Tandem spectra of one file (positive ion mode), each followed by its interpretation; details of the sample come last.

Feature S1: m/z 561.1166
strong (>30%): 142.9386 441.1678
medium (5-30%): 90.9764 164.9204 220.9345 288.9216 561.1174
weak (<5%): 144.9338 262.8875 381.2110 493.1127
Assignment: Reads as inorganic or metal-containing ion. Retention 1081 s.

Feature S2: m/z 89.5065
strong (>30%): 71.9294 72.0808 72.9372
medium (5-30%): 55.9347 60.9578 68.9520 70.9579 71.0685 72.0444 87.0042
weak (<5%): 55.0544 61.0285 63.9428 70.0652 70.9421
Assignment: Formula: undetermined. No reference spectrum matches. Retention 1171 s.

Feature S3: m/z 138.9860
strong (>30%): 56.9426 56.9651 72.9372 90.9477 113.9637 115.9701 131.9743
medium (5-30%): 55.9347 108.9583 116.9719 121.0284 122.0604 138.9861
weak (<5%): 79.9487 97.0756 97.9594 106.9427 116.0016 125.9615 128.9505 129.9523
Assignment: Reads as inorganic or metal-containing ion. Retention 1123 s.

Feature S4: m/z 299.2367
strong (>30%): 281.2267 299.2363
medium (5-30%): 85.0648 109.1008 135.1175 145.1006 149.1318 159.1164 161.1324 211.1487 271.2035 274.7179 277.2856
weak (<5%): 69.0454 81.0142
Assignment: Losses from the precursor: H2O to 281.2267. Fragments: 281.2267 C21H29+, 161.1324 C12H17+, 149.1318 C11H17+. [M+H-H2O]+ of C21H32O2; best candidate, uncertain: 5beta-pregnan-3,20-dione, CC(=O)C1CCC2C3CCC4CC(=O)CCC4(C)C3CCC12C. Retention 1117 s.
Candidates, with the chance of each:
  5beta-pregnan-3,20-dione, CC(=O)C1CCC2C3CCC4CC(=O)CCC4(C)C3CCC12C as [M+H-H2O]+ 0.51
  CC(=O)C1CCC2C3CC=C4C=CCCC4(C)C3CCC12C as [M+H]+ 0.11
  CC(=O)C1CCC2C3CC=C4CCCC(O)C4(C)C3CCC12C as [M+H-H2O]+ 0.05
  not listed 0.33

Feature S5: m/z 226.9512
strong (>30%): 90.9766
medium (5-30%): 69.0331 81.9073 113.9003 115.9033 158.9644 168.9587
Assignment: Reads as inorganic or metal-containing ion. Retention 1074 s.

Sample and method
Sample origin: Homo sapiens
Method: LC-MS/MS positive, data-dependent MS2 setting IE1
Material: meconium
Study: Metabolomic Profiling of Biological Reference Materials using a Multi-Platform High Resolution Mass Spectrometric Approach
Keywords: Metabolomics, Biofluid
Repository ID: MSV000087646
